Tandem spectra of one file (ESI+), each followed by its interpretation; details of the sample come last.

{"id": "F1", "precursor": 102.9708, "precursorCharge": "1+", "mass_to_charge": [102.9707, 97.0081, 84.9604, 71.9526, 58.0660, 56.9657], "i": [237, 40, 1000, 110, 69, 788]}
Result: Likely inorganic or metal-containing ion. (p = 0.80). tR 2.0 min. CE 60.

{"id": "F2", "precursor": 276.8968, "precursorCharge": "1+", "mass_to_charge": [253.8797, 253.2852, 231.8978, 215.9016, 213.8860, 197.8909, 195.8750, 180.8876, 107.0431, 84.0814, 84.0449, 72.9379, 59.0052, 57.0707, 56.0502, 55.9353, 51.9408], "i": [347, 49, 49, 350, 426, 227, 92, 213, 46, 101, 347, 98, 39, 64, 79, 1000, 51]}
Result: Likely inorganic or metal-containing ion. (p = 0.80). tR 2.3 min. CE 60.

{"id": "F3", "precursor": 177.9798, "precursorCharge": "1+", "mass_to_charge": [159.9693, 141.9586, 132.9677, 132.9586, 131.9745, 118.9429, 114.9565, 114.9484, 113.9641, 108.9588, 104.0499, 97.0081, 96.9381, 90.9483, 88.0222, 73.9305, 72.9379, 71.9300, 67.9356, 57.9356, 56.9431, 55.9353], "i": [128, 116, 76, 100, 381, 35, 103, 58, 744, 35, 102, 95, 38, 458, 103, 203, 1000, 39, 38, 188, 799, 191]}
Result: Likely inorganic or metal-containing ion. (p = 0.80). tR 2.1 min. CE 60.

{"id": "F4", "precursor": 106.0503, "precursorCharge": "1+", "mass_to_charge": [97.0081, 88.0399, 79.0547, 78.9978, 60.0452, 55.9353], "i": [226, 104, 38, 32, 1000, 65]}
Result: Likely SERINE, NC(CO)C(=O)O (C3H7NO3, [M+H]+). Likely class: Carboxylic acids and derivatives. (p = 0.84). tR 2.3 min. CE 60.
Ranked candidates for C3H7NO3 [M+H]+: 84% SERINE, NC(CO)C(=O)O; 16% other
Assigned peaks: 88.0399 C3H6NO2+ loss of H2O; 60.0452 C2H6NO+ loss of CH2O2

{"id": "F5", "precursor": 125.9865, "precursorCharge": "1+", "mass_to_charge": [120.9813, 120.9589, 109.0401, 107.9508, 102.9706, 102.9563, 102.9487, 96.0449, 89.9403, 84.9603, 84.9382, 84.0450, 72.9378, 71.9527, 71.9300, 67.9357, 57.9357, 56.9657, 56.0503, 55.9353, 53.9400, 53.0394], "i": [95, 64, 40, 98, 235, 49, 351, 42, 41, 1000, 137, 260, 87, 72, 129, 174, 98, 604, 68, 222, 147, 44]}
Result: Likely inorganic or metal-containing ion. (p = 0.65). tR 1.9 min. CE 60.

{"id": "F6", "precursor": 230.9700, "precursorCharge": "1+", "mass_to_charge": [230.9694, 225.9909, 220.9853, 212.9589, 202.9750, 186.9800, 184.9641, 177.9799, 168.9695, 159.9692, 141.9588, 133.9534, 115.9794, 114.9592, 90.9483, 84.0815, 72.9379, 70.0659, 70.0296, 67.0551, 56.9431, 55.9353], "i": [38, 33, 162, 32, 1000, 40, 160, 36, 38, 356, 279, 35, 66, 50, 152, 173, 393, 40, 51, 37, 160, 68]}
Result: Likely inorganic or metal-containing ion. (p = 0.80). tR 2.5 min. CE 60.

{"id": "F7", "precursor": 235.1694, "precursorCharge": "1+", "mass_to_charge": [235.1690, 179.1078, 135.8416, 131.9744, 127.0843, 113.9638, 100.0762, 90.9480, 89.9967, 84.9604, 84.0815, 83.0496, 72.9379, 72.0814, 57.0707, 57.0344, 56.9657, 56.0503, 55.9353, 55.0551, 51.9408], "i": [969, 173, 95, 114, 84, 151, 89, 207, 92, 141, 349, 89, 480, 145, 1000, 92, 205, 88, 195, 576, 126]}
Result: Fragments with one fitting formula: 84.0815 C5H10N+, 83.0496 C5H7O+, 72.0814 C4H10N+. The spectrum may be mixed. tR 2.4 min. CE 60.

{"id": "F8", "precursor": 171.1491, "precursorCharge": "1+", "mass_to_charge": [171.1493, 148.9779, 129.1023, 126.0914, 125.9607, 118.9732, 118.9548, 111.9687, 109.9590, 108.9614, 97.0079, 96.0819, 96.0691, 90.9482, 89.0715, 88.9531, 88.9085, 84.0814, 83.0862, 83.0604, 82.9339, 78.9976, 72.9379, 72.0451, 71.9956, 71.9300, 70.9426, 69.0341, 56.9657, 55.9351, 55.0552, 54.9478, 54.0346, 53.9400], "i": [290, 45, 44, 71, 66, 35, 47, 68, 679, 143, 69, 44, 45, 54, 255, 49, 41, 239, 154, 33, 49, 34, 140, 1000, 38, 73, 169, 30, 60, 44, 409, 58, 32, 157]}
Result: Likely formula C9H18N2O ([M+H]+, ion C9H19N2O+). (p = 0.77). tR 2.0 min. CE 60.
Assigned peaks: 171.1493 C9H19N2O+ precursor; 129.1023 C6H13N2O+ loss of C3H6; 126.0914 C7H12NO+ loss of C2H7N; 96.0819 C6H10N+ loss of C3H9NO; 89.0715 C3H9N2O+ loss of C6H10; 84.0814 C5H10N+ loss of C4H9NO; 83.0862 C6H11+ loss of C3H8N2O; 72.0451 C3H6NO+ loss of C6H13N; 55.0552 C4H7+ loss of C5H12N2O

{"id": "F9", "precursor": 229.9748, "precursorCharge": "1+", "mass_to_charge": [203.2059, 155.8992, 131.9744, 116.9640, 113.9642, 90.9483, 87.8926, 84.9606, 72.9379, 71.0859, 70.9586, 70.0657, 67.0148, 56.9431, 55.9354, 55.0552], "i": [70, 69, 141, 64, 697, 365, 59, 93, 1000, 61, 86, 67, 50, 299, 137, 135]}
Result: Likely inorganic or metal-containing ion. (p = 0.80). tR 2.2 min. CE 60.

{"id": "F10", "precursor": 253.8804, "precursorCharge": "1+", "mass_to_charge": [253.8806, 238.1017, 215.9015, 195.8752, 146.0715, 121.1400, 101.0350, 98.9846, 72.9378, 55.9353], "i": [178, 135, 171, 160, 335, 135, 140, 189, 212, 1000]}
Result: Likely inorganic or metal-containing ion. (p = 0.80). tR 2.2 min. CE 60.

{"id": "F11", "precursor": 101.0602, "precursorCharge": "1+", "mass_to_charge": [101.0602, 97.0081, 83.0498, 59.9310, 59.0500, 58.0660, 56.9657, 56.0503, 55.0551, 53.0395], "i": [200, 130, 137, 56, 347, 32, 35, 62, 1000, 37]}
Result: Mass differences fit H2O to 83.0498, C2H2O to 59.0500, CH2O2 to 55.0551. Fragments with one fitting formula: 83.0498 C5H7O+. tR 1.8 min. CE 60.

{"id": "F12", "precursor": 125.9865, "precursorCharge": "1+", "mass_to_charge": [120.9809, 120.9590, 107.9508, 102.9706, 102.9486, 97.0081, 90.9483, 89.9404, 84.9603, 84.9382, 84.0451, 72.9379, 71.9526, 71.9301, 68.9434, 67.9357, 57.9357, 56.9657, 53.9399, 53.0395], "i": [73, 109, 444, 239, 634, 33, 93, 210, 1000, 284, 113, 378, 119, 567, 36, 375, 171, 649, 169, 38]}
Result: Likely inorganic or metal-containing ion. (p = 0.80) The spectrum may be mixed. tR 2.3 min. CE 60.

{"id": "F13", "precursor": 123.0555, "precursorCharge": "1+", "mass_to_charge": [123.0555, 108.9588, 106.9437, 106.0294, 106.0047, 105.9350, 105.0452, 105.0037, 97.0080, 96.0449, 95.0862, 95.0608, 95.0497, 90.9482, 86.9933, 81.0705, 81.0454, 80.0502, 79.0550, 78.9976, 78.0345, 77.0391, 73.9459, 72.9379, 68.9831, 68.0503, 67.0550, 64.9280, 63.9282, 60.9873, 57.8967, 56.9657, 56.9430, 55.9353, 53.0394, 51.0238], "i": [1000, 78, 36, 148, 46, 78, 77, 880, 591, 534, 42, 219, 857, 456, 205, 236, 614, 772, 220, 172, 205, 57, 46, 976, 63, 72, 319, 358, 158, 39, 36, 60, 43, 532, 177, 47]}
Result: Ion formula C6H7N2O+; adduct and structure open. The spectrum may be mixed. tR 1.9 min. CE 60.

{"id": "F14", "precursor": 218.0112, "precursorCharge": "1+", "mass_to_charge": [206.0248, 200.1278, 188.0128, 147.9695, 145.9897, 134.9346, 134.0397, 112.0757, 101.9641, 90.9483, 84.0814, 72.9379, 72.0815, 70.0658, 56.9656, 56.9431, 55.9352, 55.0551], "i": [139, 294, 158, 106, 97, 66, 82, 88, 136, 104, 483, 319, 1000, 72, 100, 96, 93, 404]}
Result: Unassigned. The spectrum may be mixed. tR 2.2 min. CE 60.

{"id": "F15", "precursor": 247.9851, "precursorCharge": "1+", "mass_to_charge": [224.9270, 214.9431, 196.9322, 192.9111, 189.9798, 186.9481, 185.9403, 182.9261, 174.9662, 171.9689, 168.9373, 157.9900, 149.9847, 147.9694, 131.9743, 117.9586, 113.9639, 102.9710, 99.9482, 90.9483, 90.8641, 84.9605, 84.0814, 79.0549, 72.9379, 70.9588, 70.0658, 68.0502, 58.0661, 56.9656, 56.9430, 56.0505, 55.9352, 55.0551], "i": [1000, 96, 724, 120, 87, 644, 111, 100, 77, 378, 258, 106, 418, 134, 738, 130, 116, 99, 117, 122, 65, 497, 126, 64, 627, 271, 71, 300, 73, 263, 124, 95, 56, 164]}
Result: Likely inorganic or metal-containing ion. (p = 0.80). tR 2.3 min. CE 60.

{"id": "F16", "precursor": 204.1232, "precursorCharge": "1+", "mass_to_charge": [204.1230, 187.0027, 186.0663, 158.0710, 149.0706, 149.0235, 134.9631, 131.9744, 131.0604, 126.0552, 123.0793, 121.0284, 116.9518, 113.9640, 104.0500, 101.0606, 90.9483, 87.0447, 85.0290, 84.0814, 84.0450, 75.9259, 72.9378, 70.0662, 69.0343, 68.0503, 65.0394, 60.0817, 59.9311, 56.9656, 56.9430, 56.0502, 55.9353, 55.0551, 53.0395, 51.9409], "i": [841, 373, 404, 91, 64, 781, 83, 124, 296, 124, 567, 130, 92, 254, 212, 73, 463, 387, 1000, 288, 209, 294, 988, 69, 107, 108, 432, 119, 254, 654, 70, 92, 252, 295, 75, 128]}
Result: Tentative composition C9H18NO4+. Much of the strong signal is not assigned to this ion. The spectrum may be mixed. tR 2.6 min. CE 60.

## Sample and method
Sample origin: Rattus norvegicus
Mass spectrometer: Thermo Q Exactive Orbitrap
Preparation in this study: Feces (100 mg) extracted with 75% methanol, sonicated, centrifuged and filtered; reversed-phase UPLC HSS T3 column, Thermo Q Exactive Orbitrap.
Treatment: Rhododendron molle extract
Dose: 0.07875 g/kg body weight
Material: feces
Time: 2 weeks
Health: CCl4-induced liver fibrosis
Study: Bashaga Mongolian medicine anti-liver based on ' intestinal flora-tryptophan metabolism-liver axis ' Study on the mechanism of fiber action
Repository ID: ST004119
